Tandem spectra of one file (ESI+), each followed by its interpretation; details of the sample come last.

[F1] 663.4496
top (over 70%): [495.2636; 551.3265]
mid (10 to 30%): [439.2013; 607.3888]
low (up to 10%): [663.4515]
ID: Likely Tris(2,4-di-tert-butylphenyl)phosphate, CC(C)(C)c1ccc(OP(=O)(Oc2ccc(C(C)(C)C)cc2C(C)(C)C)Oc2ccc(C(C)(C)C)cc2C(C)(C)C)c(C(C)(C)C)c1 or a close isomer (C42H63O4P, [M+H]+). RT = 3615 s.
Fragment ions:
m/z 663.4515 C42H64O4P+ precursor
m/z 607.3888 C38H56O4P+
m/z 551.3265 C34H48O4P+
m/z 495.2636 C30H40O4P+
m/z 439.2013 C26H32O4P+
Chance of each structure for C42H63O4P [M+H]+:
Tris(2,4-di-tert-butylphenyl)phosphate, CC(C)(C)c1ccc(OP(=O)(Oc2ccc(C(C)(C)C)cc2C(C)(C)C)Oc2ccc(C(C)(C)C)cc2C(C)(C)C)c(C(C)(C)C)c1, p=0.40
tris(3,5-ditert-butylphenyl) phosphate, CC(C)(C)c1cc(OP(=O)(Oc2cc(C(C)(C)C)cc(C(C)(C)C)c2)Oc2cc(C(C)(C)C)cc(C(C)(C)C)c2)cc(C(C)(C)C)c1, p=0.04
not listed, p=0.56

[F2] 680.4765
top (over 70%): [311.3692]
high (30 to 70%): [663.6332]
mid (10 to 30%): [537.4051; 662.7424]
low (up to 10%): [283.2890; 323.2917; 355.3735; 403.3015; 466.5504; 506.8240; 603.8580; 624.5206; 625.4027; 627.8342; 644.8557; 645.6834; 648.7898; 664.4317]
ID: Ion formula C42H67NO4P+; adduct and structure open. Another ion of the same compound would help confirm this. RT = 3616 s

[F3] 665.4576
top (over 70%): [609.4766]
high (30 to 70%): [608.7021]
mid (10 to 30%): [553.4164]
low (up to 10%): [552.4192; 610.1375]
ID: Best ion formula, uncertain: C42H64O4P+. What was isolated is the M+2 isotope of that ion. RT = 3617 s

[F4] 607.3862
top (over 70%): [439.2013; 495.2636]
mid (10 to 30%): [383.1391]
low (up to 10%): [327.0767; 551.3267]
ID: C38H56O4P+; most likely C38H55O4P as [M+H]+. No structure assigned. RT = 3617 s.
Fragment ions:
m/z 551.3267 C34H48O4P+
m/z 495.2636 C30H40O4P+
m/z 439.2013 C26H32O4P+
m/z 383.1391 C22H24O4P+
Chance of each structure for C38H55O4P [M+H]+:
CC(C)(C)c1ccc(OP(=O)(Oc2ccc(C(C)(C)C)cc2C(C)(C)C)Oc2ccc(C(C)(C)C)cc2C(C)(C)C)cc1 (in silico), p=0.16
(2-tert-butylphenyl) bis(2,4-ditert-butylphenyl) phosphate, CC(C)(C)c1ccc(OP(=O)(Oc2ccccc2C(C)(C)C)Oc2ccc(C(C)(C)C)cc2C(C)(C)C)c(C(C)(C)C)c1, p=0.04
not listed, p=0.80

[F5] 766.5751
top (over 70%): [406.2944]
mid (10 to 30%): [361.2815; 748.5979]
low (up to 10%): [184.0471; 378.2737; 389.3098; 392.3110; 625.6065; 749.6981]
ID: Best ion formula, uncertain: C44H81NO7P+. This scan alone may not settle the call. RT = 3625 s.
Fragment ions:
m/z 406.2944 C24H40NO4+
m/z 378.2737 C19H41NO4P+

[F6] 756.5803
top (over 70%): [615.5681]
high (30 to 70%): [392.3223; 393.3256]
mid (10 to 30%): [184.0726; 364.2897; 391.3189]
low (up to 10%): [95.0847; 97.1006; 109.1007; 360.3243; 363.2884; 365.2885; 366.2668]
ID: Best ion formula, uncertain: C43H83NO7P+. RT = 3625 s.
Fragment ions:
m/z 615.5681 C41H75O3+
m/z 391.3189 C25H43O3+
m/z 363.2884 C23H39O3+
m/z 360.3243 C24H42NO+
m/z 184.0726 C5H15NO4P+

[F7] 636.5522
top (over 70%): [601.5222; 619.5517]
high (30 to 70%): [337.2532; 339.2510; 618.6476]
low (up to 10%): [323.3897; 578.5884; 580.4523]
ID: Best ion formula, uncertain: C39H74NO5+. RT = 3631 s

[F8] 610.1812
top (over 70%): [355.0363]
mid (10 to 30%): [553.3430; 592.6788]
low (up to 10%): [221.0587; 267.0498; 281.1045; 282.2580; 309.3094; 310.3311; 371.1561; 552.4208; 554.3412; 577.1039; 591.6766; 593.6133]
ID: Likely siloxane background ion. This scan alone may not settle the call. RT = 3632 s

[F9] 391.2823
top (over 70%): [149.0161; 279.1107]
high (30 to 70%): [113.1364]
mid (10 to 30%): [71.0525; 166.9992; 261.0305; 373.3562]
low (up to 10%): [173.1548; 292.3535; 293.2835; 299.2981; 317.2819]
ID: Best ion formula, uncertain: C24H39O4+. Much of the strong signal is not assigned to this ion. RT = 3634 s

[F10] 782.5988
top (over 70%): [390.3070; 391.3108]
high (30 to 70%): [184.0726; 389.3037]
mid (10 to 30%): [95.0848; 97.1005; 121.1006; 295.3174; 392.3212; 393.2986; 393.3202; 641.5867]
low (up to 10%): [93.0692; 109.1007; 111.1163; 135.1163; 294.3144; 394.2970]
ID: By mass alone: 135.1163 C10H15+, 121.1006 C9H13+, 111.1163 C8H15+, 109.1007 C8H13+, 97.1005 C7H13+, 95.0848 C7H11+, 93.0692 C7H9+. Formula: undetermined. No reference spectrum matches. RT = 3641 s

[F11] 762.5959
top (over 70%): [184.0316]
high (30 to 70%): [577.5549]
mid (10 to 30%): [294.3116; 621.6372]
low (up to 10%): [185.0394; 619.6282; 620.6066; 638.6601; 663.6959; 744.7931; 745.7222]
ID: Best ion formula, uncertain: C42H85NO8P+. RT = 3648 s

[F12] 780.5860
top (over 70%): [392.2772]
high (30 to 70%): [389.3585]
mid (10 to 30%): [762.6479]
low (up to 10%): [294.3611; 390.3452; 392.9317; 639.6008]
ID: Tentatively the lipid PE 40:3 (C45H84NO8P, [M+H-H2O]+). This scan alone may not settle the call. RT = 3652 s.
Fragment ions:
m/z 392.2772 C23H38NO4+

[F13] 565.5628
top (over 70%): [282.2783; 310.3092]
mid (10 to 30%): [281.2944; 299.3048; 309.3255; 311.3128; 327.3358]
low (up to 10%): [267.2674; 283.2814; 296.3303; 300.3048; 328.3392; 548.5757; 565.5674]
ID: Likely N-[2-(hexadecanoylamino)ethyl]octadecanamide, CCCCCCCCCCCCCCCCCC(=O)NCCNC(=O)CCCCCCCCCCCCCCC or a close isomer (C36H72N2O2, [M+H]+). RT = 3659 s.
Fragment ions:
m/z 565.5674 C36H73N2O2+ precursor
m/z 327.3358 C20H43N2O+
m/z 310.3092 C20H40NO+
m/z 309.3255 C20H41N2+
m/z 299.3048 C18H39N2O+
m/z 296.3303 C20H42N+
m/z 282.2783 C18H36NO+
m/z 281.2944 C18H37N2+
m/z 267.2674 C18H35O+
Chance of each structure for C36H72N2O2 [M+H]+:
N-[2-(hexadecanoylamino)ethyl]octadecanamide, CCCCCCCCCCCCCCCCCC(=O)NCCNC(=O)CCCCCCCCCCCCCCC, p=0.73
not listed, p=0.27

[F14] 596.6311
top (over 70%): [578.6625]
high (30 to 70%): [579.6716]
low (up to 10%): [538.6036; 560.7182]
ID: Best ion formula, uncertain: C39H82NO2+. This scan alone may not settle the call. RT = 3671 s

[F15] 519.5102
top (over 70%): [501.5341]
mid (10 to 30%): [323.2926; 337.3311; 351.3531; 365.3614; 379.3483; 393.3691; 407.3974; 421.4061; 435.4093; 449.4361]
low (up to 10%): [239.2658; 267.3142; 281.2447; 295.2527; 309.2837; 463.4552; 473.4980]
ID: Best ion formula, uncertain: C35H67O2+. This scan alone may not settle the call. Much of the strong signal is not assigned to this ion. RT = 3672 s

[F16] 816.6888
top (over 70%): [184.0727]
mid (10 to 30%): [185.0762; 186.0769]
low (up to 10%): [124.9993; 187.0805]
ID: Tentatively the lipid SM 41:2;O2 (C46H91N2O6P, [M+NH4]+). This scan alone may not settle the call. RT = 3673 s.
Fragment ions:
m/z 186.0769 C11H10N2O+•
m/z 184.0727 C5H15NO4P+
m/z 124.9993 C2H6O4P+

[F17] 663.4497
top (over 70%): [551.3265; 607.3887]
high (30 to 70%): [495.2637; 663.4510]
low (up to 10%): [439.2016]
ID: Likely Tris(2,4-di-tert-butylphenyl)phosphate, CC(C)(C)c1ccc(OP(=O)(Oc2ccc(C(C)(C)C)cc2C(C)(C)C)Oc2ccc(C(C)(C)C)cc2C(C)(C)C)c(C(C)(C)C)c1 (C42H63O4P, [M+H]+). RT = 3679 s.
Fragment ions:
m/z 663.4510 C42H64O4P+ precursor
m/z 607.3887 C38H56O4P+
m/z 551.3265 C34H48O4P+
m/z 495.2637 C30H40O4P+
m/z 439.2016 C26H32O4P+
Chance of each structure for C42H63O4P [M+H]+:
Tris(2,4-di-tert-butylphenyl)phosphate, CC(C)(C)c1ccc(OP(=O)(Oc2ccc(C(C)(C)C)cc2C(C)(C)C)Oc2ccc(C(C)(C)C)cc2C(C)(C)C)c(C(C)(C)C)c1, p=0.77
not listed, p=0.23

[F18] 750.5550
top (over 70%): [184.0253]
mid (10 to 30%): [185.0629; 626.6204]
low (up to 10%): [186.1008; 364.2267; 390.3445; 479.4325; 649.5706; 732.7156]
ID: Best ion formula, uncertain: C40H81NO9P+. This scan alone may not settle the call. RT = 3680 s

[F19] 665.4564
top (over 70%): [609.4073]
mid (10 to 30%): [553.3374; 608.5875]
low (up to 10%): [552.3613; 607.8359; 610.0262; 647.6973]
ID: Tentatively Tris(2,4-di-tert-butylphenyl)phosphate, CC(C)(C)c1ccc(OP(=O)(Oc2ccc(C(C)(C)C)cc2C(C)(C)C)Oc2ccc(C(C)(C)C)cc2C(C)(C)C)c(C(C)(C)C)c1 (C42H63O4P, [M+H]+). What was isolated is the M+2 isotope of that ion. RT = 3683 s

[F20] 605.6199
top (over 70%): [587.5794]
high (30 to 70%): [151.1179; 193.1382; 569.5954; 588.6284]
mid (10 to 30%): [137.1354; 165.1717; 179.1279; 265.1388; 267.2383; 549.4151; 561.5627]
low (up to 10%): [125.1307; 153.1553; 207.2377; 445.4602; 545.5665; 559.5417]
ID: Best ion formula, uncertain: C41H81O2+. This scan alone may not settle the call. Much of the strong signal is not assigned to this ion. RT = 3685 s

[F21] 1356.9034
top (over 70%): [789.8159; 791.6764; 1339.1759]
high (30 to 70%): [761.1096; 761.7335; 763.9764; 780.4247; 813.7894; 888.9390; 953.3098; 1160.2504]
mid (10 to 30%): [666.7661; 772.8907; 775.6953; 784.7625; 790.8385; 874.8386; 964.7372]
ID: Best ion formula, uncertain: C68H130N3O23+. Another ion of the same compound would help confirm this. Much of the strong signal is not assigned to this ion. RT = 3690 s

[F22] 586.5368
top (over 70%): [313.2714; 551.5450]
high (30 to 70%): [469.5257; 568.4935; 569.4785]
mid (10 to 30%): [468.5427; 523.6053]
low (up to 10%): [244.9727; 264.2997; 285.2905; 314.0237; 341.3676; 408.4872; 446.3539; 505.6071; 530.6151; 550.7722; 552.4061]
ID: Best ion formula, uncertain: C35H72NO5+. RT = 3706 s

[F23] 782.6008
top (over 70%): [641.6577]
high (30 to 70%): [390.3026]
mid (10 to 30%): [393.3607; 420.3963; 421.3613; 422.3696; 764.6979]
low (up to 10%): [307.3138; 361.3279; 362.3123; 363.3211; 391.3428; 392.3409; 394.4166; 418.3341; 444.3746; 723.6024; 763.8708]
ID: Best ion formula, uncertain: C45H85NO7P+. RT = 3708 s

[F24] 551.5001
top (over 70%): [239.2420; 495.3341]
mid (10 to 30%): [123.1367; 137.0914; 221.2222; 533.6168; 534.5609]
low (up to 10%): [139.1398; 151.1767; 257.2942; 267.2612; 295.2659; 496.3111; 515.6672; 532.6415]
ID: Ion formula C35H67O4+; adduct and structure open. This scan alone may not settle the call. RT = 3709 s

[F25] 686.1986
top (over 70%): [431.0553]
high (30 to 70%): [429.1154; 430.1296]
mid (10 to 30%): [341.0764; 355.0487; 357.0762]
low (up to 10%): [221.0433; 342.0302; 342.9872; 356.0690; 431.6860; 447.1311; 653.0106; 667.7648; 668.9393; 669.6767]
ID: Likely siloxane background ion. This scan alone may not settle the call. RT = 3712 s

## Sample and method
Organism or sample type: Homo sapiens
Instrument: LTQ Orbitrap Velos
Sample: material: primary human microvascular endothelial cells; time: 36 h; treatment: icMERS-CoV infection; method: lipidomics, positive mode, HSS T3 column, LTQ Orbitrap Velos; extract: MPLEx chloroform phase (lipids)
Title: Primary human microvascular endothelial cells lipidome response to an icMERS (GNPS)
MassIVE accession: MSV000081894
